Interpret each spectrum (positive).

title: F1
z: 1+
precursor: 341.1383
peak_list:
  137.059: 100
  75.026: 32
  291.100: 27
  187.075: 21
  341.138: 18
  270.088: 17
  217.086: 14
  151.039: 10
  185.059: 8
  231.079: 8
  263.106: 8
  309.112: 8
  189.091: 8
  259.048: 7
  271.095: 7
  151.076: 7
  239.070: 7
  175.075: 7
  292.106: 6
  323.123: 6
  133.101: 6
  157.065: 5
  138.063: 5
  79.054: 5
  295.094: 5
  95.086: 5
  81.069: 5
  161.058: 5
[M+H-H2O]+ of C20H22O6, probably pinoresinol, COc1cc(C2OCC3C(c4ccc(O)c(OC)c4)OCC23)ccc1O. (p = 0.78). Retention time: 9.8 min.
Fragment ions: 79.054: C6H7+; 81.069: C6H9+; 95.086: C7H11+; 133.101: C10H13+; 137.059: C8H9O2+; 151.039: C8H7O3+ loss of C12H14O2; 151.076: C9H11O2+ loss of C11H10O3; 157.065: C11H9O+ loss of C9H12O4; 175.075: C11H11O2+ loss of C9H10O3; 185.059: C12H9O2+ loss of C8H12O3; 187.075: C12H11O2+ loss of C8H10O3; 189.091: C12H13O2+ loss of C8H8O3; 217.086: C13H13O3+ loss of C7H8O2; 231.079: C17H11O+ loss of C3H10O4; 239.070: C15H11O3+ loss of C5H10O2; 263.106: C18H15O2+ loss of C2H6O3; 270.088: C16H14O4+•; 271.095: C16H15O4+ loss of C4H6O; 291.100: C19H15O3+ loss of CH6O2; 309.112: C19H17O4+ loss of CH4O; 341.138: precursor
Structure candidates, most likely first: pinoresinol, COc1cc(C2OCC3C(c4ccc(O)c(OC)c4)OCC23)ccc1O as [M+H-H2O]+: 0.78; C=C1C(=C)C(c2ccc(O)c(OC)c2)OC1c1ccc(O)c(OC)c1 as [M+H]+: 0.06; none of these: 0.16

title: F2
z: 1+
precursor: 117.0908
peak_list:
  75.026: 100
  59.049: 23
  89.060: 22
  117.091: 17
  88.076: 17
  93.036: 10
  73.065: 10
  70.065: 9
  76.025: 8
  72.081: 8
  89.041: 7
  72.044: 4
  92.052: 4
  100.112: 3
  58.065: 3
Best ion formula, uncertain: C6H13O2+. This scan alone may not settle the call. Some main peaks are unassigned, so the spectrum may be mixed. Retention time: 9.9 min.

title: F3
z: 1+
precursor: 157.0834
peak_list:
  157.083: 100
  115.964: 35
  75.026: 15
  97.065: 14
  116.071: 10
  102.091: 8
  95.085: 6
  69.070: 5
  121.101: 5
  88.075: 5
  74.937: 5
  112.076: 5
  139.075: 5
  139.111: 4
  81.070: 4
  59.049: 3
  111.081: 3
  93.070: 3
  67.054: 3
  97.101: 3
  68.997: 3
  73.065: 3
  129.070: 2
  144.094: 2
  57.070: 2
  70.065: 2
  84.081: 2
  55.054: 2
Best ion formula, uncertain: C6H14NaO3+. This spectrum alone may not be enough to confirm it. Retention time: 9.9 min.

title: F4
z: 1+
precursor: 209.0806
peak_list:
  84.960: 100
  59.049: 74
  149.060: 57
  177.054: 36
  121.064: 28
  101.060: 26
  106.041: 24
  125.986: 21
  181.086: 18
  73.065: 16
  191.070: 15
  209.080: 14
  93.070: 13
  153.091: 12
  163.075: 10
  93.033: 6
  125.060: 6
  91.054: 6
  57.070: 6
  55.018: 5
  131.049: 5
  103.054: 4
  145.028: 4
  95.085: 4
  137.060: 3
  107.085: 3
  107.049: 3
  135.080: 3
Ion formula C11H13O4+; adduct and structure open. (p = 1.00). Retention time: 9.9 min.
Fragment ions: 55.018: C3H3O+ loss of C8H10O3; 57.070: C4H9+ loss of C7H4O4; 59.049: C3H7O+ loss of C8H6O3; 73.065: C4H9O+ loss of C7H4O3; 91.054: C7H7+ loss of C4H6O4; 93.033: C6H5O+ loss of C5H8O3; 93.070: C7H9+ loss of C4H4O4; 101.060: C5H9O2+ loss of C6H4O2; 103.054: C8H7+ loss of C3H6O4; 106.041: C7H6O+•; 121.064: C8H9O+ loss of C3H4O3; 125.060: C7H9O2+ loss of C4H4O2; 131.049: C9H7O+ loss of C2H6O3; 145.028: C9H5O2+ loss of C2H8O2; 149.060: C9H9O2+ loss of C2H4O2; 153.091: C9H13O2+ loss of C2O2; 163.075: C10H11O2+ loss of CH2O2; 177.054: C10H9O3+ loss of CH4O; 181.086: C10H13O3+ loss of CO; 191.070: C11H11O3+ loss of H2O; 209.080: precursor
Structure candidates for C11H12O4 [M+H]+, most likely first: Sinapaldehyde, COc1cc(C=CC=O)cc(OC)c1O: 0.19; Methyl ferulate, COC(=O)C=Cc1ccc(O)c(OC)c1: 0.06; none of these: 0.75

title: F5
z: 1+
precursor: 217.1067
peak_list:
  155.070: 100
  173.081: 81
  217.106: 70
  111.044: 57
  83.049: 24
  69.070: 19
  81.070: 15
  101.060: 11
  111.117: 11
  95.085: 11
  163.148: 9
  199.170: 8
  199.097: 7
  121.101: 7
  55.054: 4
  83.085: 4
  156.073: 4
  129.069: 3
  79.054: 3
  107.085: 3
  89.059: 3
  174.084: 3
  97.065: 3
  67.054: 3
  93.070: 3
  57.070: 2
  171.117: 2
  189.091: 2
Tentatively Lactone G (AA-DEG), O=C1CCCCC(=O)OCCOCCO1 (C10H16O5, [M+H]+). (p = 0.65). Retention time: 9.9 min.
Fragment ions: 69.070: C5H9+ loss of C5H8O5; 81.070: C6H9+ loss of C4H8O5; 83.049: C5H7O+ loss of C5H10O4; 95.085: C7H11+ loss of C3H6O5; 101.060: C5H9O2+ loss of C5H8O3; 111.044: C6H7O2+ loss of C4H10O3; 111.117: C8H15+ loss of C2H2O5; 121.101: C9H13+ loss of CH4O5; 155.070: C8H11O3+ loss of C2H6O2; 173.081: C8H13O4+ loss of C2H4O; 199.097: C10H15O4+ loss of H2O; 217.106: precursor
Structure candidates, most likely first: Lactone G (AA-DEG), O=C1CCCCC(=O)OCCOCCO1 as [M+H]+: 0.65; bis(2-hydroxyethyl) hexanedioate, O=C(CCCCC(=O)OCCO)OCCO as [M+H-H2O]+: 0.07; 6-[2-(2-hydroxyethoxy)ethoxy]-6-oxohexanoic acid, O=C(O)CCCCC(=O)OCCOCCO as [M+H-H2O]+: 0.06; none of these: 0.22

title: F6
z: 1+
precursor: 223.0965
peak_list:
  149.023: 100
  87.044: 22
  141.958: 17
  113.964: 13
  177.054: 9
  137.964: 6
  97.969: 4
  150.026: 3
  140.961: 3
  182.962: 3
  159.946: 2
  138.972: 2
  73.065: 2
Tentatively Diethyl phthalate, CCOC(=O)c1ccccc1C(=O)OCC (C12H14O4, [M+H]+). (p = 0.58). Retention time: 9.9 min.
Fragment ions: 87.044: C4H7O2+ loss of C8H8O2; 149.023: C8H5O3+ loss of C4H10O; 177.054: C10H9O3+ loss of C2H6O
Structure candidates for C12H14O4 [M+H]+, most likely first: Diethyl phthalate, CCOC(=O)c1ccccc1C(=O)OCC: 0.58; none of these: 0.42

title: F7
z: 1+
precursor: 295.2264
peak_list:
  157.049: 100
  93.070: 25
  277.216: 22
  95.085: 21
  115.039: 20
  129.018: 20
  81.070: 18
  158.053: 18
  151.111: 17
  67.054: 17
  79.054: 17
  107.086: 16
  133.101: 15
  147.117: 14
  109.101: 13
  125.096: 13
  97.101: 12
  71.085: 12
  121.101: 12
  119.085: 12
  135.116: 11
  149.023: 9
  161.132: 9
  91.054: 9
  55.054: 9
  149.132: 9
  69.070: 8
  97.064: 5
Likely formula C18H30O3 ([M+H]+, ion C18H31O3+). Likely class: Fatty Acyls. (p = 0.83). Retention time: 9.9 min.
Fragment ions: 55.054: C4H7+; 67.054: C5H7+; 69.070: C5H9+; 71.085: C5H11+; 79.054: C6H7+; 81.070: C6H9+; 91.054: C7H7+; 93.070: C7H9+; 95.085: C7H11+; 97.064: C6H9O+ loss of C12H22O2; 97.101: C7H13+ loss of C11H18O3; 107.086: C8H11+ loss of C10H20O3; 109.101: C8H13+ loss of C10H18O3; 115.039: C5H7O3+ loss of C13H24; 119.085: C9H11+ loss of C9H20O3; 121.101: C9H13+ loss of C9H18O3; 125.096: C8H13O+ loss of C10H18O2; 133.101: C10H13+ loss of C8H18O3; 135.116: C10H15+ loss of C8H16O3; 147.117: C11H15+ loss of C7H16O3; 149.132: C11H17+ loss of C7H14O3; 151.111: C10H15O+ loss of C8H16O2; 161.132: C12H17+ loss of C6H14O3; 277.216: C18H29O2+ loss of H2O

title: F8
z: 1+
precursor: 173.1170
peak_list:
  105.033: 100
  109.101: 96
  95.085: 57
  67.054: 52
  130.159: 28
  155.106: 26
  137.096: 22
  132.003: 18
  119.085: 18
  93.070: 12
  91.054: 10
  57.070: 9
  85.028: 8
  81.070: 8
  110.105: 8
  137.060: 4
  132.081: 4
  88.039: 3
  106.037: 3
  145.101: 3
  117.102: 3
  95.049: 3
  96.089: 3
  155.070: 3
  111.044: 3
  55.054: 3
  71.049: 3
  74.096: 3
Likely formula C9H16O3 ([M+H]+, ion C9H17O3+). (p = 0.94). Retention time: 9.9 min.
Fragment ions: 57.070: C4H9+ loss of C5H8O3; 67.054: C5H7+ loss of C4H10O3; 81.070: C6H9+ loss of C3H8O3; 85.028: C4H5O2+ loss of C5H12O; 91.054: C7H7+ loss of C2H10O3; 93.070: C7H9+ loss of C2H8O3; 95.085: C7H11+ loss of C2H6O3; 109.101: C8H13+ loss of CH2O2 + H2O; 119.085: C9H11+ loss of 3 H2O; 137.096: C9H13O+ loss of 2 H2O; 155.106: C9H15O2+ loss of H2O

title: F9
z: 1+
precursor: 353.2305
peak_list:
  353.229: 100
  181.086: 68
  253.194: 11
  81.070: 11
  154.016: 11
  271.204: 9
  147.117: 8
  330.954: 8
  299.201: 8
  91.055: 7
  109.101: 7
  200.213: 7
Small ions: 147.117 C11H15+, 109.101 C8H13+, 91.055 C7H7+, 81.070 C6H9+. Tentative formulas, best first: C20H33O5+, score 0.46. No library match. Retention time: 9.9 min.

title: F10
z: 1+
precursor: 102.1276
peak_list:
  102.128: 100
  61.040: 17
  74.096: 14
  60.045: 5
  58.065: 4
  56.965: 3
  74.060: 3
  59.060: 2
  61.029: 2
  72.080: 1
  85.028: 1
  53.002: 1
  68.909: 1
Ion formula C6H16N+; adduct and structure open. Retention time: 9.9 min.

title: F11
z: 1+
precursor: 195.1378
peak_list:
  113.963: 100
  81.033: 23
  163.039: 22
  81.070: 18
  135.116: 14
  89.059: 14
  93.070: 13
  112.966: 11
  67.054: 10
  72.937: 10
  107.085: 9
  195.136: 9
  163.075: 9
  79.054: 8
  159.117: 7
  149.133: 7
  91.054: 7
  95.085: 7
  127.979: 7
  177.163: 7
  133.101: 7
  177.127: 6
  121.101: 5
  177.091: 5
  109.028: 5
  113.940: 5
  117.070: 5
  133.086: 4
Ion formula C12H19O2+; adduct and structure open. Some main peaks are unassigned, so the spectrum may be mixed. Retention time: 9.9 min.

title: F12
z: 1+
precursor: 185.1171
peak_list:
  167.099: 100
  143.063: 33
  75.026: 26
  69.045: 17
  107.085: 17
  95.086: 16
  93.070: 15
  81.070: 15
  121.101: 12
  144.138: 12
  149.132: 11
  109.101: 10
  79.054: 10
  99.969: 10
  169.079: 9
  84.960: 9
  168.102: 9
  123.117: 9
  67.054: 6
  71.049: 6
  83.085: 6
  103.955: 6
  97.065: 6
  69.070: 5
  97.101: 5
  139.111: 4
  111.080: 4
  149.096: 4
Best ion formula, uncertain: C10H17O3+. This scan alone may not settle the call. Some main peaks are unassigned, so the spectrum may be mixed. Retention time: 9.9 min.

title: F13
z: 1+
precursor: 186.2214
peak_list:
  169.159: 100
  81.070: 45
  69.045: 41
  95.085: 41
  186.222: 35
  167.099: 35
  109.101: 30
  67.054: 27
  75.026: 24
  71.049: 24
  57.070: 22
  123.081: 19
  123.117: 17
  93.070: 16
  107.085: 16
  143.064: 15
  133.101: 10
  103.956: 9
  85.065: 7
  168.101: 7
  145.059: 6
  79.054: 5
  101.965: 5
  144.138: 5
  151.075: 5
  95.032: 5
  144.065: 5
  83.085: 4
Best ion formula, uncertain: C12H28N+. Some main peaks are unassigned, so the spectrum may be mixed. Retention time: 9.9 min.

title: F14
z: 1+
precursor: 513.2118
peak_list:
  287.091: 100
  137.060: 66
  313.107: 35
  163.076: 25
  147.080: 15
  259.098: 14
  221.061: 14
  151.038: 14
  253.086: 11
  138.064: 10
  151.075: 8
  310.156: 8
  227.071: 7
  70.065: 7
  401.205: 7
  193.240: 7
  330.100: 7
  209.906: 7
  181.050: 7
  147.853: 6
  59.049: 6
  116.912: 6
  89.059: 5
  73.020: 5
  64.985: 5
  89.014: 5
Likely formula C28H32O9 ([M+H]+, ion C28H33O9+). This scan alone may not settle the call. (p = 0.71). Retention time: 10.0 min.
Fragment ions: 59.049: C3H7O+; 89.059: C4H9O2+; 137.060: C8H9O2+; 147.080: C10H11O+; 151.038: C8H7O3+; 151.075: C9H11O2+; 163.076: C10H11O2+; 181.050: C9H9O4+; 227.071: C14H11O3+; 253.086: C16H13O3+; 287.091: C16H15O5+; 313.107: C18H17O5+

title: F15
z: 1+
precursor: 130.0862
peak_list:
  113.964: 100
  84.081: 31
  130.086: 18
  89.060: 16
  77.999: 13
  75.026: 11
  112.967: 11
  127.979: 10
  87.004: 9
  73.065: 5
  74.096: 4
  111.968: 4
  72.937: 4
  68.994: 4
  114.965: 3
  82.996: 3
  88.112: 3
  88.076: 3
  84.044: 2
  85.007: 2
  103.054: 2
Likely formula C6H11NO2 ([M+H]+, ion C6H12NO2+). Some main peaks are unassigned, so the spectrum may be mixed. Retention time: 10.0 min.

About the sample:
Listed for the study as a whole: Bacteria, Fungi
Instrument: Q Exactive Plus
Preparation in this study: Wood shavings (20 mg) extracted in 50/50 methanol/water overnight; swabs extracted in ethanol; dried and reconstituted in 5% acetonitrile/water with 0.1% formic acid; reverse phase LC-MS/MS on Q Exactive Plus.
Extract: 50% methanol soak
Material: wood shavings extract
Method: reverse phase LC-MS/MS, Q Exactive Plus
Dataset: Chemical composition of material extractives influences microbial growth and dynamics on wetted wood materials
